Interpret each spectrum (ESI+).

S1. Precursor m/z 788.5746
184.074;50 "C5H15NO4P+"
770.567;100 "C43H81NO8P+ (loss of H2O)"
771.569;2
788.567;15
Best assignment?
C43H83NO9P+; most likely C43H82NO9P as [M+H]+. No structure assigned. Likely class: Glycerophospholipids. Eluted at 594 s.

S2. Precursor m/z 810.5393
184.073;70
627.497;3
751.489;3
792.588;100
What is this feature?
Ion formula probably C48H77NO7P+. Eluted at 595 s.

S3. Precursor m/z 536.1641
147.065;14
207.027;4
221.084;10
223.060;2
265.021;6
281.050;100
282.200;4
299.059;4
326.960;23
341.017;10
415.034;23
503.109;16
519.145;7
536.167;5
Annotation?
Reads as siloxane background ion. Eluted at 595 s.

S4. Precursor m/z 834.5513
184.074;66
185.077;2
651.496;38
775.486;35 "C42H73NaO9P+ (loss of C3H9N)"
785.474;3
786.467;2
787.480;2
805.558;2
806.567;3
816.589;100
Identity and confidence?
Ion formula probably C45H82NNaO9P+. Likely class: Glycerophospholipids. This ion alone may not settle the call. Eluted at 596 s.

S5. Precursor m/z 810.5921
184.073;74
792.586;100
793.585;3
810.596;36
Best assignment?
Ion formula probably C46H83NO8P+. The selected precursor is its M+2 isotope peak. Eluted at 597 s.

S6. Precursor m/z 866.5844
184.073;100 "C5H15NO4P+"
780.513;5
806.564;2
820.545;5
830.562;9
832.584;43
848.578;52 "C48H83NO9P+ (loss of H2O)"
866.587;55 "C48H85NO10P+ precursor"
What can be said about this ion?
Likely the lipid PC 40:6;O2 (C48H84NO10P, [M+H]+). Eluted at 599 s.

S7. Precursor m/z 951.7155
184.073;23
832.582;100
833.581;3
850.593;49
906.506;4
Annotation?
Ion formula probably C54H100N2O9P+. Much of the strong signal is not assigned to this ion. Eluted at 600 s.

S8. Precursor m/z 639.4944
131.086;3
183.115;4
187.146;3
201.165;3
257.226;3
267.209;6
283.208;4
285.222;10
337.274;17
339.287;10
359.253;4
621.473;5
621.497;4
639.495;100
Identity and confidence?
By mass alone: 131.086 C10H11+. Eluted at 601 s.

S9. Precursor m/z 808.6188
184.074;100 "C5H15NO4P+"
790.574;22
Annotation?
Ion formula probably C47H87NO7P+. Likely class: Glycerophospholipids. Eluted at 602 s.

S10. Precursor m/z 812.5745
184.074;64 "C5H15NO4P+"
185.076;2
794.572;100 "C45H81NO8P+ (loss of H2O)"
795.571;4
812.586;27 "C45H83NO9P+ precursor"
Which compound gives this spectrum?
C45H83NO9P+; most likely C45H82NO9P as [M+H]+. No structure assigned. Likely class: Glycerophospholipids. Eluted at 602 s.

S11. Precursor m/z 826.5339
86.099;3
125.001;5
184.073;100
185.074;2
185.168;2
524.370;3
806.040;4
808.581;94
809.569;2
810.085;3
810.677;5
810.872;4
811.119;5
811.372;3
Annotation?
Ion formula probably C46H78NNaO8P+. Likely class: Glycerophospholipids. This ion alone may not settle the call. Eluted at 605 s.

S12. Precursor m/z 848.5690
184.073;2
665.509;85
666.514;3
789.502;88 "C43H75NaO9P+ (loss of C3H9N)"
790.503;3
848.574;100 "C46H84NNaO9P+ precursor"
Identity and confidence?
Likely the lipid PC 38:4;O (C46H84NO9P, [M+Na]+). Eluted at 605 s.

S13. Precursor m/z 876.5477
146.981;1
184.074;7
671.498;2
692.517;1
693.482;50
694.487;1
816.518;1
817.475;31 "C47H71NaO8P+ (loss of C3H9N)"
858.595;12
876.553;100 "C50H80NNaO8P+ precursor"
What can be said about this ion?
C50H80NNaO8P+; most likely C50H80NO8P as [M+Na]+. No structure assigned. Likely class: Glycerophospholipids. Eluted at 606 s.

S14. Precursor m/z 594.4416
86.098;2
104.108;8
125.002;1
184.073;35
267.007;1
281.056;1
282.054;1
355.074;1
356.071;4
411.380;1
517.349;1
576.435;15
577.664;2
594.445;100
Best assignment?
Neutral losses: H2O to 576.435. By mass alone: 104.108 C5H14NO+, 86.098 C5H12N+. Eluted at 606 s.

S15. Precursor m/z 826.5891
86.099;3
125.001;5 "C2H6O4P+"
184.073;100 "C5H15NO4P+"
185.077;3
524.367;2
806.039;3
808.581;98
809.570;5 "C46H82O9P+ (loss of NH3)"
810.670;5
810.890;3
811.112;6
826.592;28 "C46H85NO9P+ precursor"
What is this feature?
Likely the lipid PC 38:4;O (C46H84NO9P, [M+H]+). This ion alone may not settle the call. Eluted at 606 s.

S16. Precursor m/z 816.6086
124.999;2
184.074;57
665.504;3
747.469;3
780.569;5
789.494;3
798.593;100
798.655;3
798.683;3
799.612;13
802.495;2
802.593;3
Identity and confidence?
Ion formula probably C45H87NO9P+. Eluted at 610 s.

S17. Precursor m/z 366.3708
55.057;7
69.071;8 "C5H9+"
81.070;8 "C6H9+"
83.088;9
88.113;33 "C5H14N+"
95.087;9 "C7H11+"
97.104;10
135.117;10 "C10H15+"
149.132;13
177.165;8 "C13H21+"
324.353;7
331.336;28 "C24H43+ (loss of H2O + NH3)"
349.347;48 "C24H45O+ (loss of NH3)"
366.373;100 "C24H48NO+ precursor"
Best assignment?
C24H48NO+; most likely C24H47NO as [M+H]+. No structure assigned. This scan alone may not settle the call. Eluted at 615 s.

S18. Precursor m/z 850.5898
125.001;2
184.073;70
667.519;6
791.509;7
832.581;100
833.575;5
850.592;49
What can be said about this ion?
Ion formula probably C48H85NO9P+. Eluted at 616 s.

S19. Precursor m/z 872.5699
689.511;52
813.503;84 "C45H75NaO9P+ (loss of C3H9N)"
814.502;3
872.577;100 "C48H84NNaO9P+ precursor"
What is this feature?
Likely the lipid PC 40:6;O (C48H84NO9P, [M+Na]+). Eluted at 616 s.

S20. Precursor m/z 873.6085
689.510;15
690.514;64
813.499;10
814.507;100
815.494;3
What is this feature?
Ion formula probably C50H86N2O8P+. Eluted at 616 s.

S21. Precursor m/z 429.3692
137.099;5
149.097;11 "C10H13O+"
163.112;9 "C11H15O+"
165.092;60 "C10H13O2+"
177.092;10 "C11H13O2+"
179.111;5
187.111;5
190.098;4
191.104;11
205.120;17
219.145;5
233.148;6
331.263;6 "C22H35O2+ (loss of C7H14)"
429.373;100 "C29H49O2+ precursor"
Which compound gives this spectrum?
The ion is C29H49O2+. This scan alone may not settle the call. Eluted at 617 s.

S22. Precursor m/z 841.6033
86.097;2
184.073;57 "C5H15NO4P+"
185.075;5
658.491;3
674.424;3
754.532;15
808.583;14
811.628;2
823.599;100 "C46H84N2O8P+ (loss of H2O)"
824.243;3
824.580;11 "C46H83NO9P+ (loss of NH3)"
828.565;2
841.601;25 "C46H86N2O9P+ precursor"
Annotation?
Likely the lipid PC 38:5;O (C46H82NO9P, [M+NH4]+). Eluted at 619 s.

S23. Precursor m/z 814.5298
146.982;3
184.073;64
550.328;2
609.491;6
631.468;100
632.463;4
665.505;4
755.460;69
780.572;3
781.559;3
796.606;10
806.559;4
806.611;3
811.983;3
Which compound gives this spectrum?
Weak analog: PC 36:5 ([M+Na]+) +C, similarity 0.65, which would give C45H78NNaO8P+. Neutral losses: C3H9N to 755.460. Eluted at 619 s.

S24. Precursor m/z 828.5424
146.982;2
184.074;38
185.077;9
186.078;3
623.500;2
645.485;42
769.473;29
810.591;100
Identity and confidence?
Ion formula probably C46H80NNaO8P+. Eluted at 623 s.

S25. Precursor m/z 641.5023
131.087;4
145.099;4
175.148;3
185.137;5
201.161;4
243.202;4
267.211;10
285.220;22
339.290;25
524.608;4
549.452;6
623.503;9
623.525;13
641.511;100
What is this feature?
By mass alone: 131.087 C10H11+. Eluted at 624 s.

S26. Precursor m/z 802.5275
146.982;2 "C2H5NaO4P+"
184.073;4
313.273;1
597.485;3
619.468;42
620.474;1
701.553;2
743.457;33
802.535;100 "C44H78NNaO8P+ precursor"
Which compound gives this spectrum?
Likely the lipid PC 36:5 (C44H78NO8P, [M+Na]+). Eluted at 625 s.

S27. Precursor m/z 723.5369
146.982;2
500.480;3
540.476;79
664.468;74 "C36H68NNaO6P+ (loss of C3H9N)"
723.540;100 "C39H77N2NaO6P+ precursor"
What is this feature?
A weak lead: SM 34:2;O2, C39H77N2O6P, [M+Na]+. Eluted at 626 s.

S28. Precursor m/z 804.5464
146.982;4 "C2H5NaO4P+"
184.074;4
465.236;1
599.502;8
621.485;40
745.477;32 "C41H71NaO8P+ (loss of C3H9N)"
758.477;1
804.551;100 "C44H80NNaO8P+ precursor"
Annotation?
C44H80NNaO8P+; most likely C44H80NO8P as [M+Na]+. No structure assigned. Likely class: Glycerophospholipids. Eluted at 627 s.

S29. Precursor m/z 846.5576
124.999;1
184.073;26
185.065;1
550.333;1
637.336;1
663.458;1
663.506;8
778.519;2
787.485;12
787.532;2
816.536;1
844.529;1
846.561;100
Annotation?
Ion formula probably C46H82NNaO9P+. This ion alone may not settle the call. Eluted at 628 s.

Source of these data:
Organism or sample type: Homo sapiens
Acquired on: Q-Tof Premier
Study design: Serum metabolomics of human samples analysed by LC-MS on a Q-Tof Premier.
Method: Q-Tof Premier
Material: serum
Dataset: serum metabolomics
Repository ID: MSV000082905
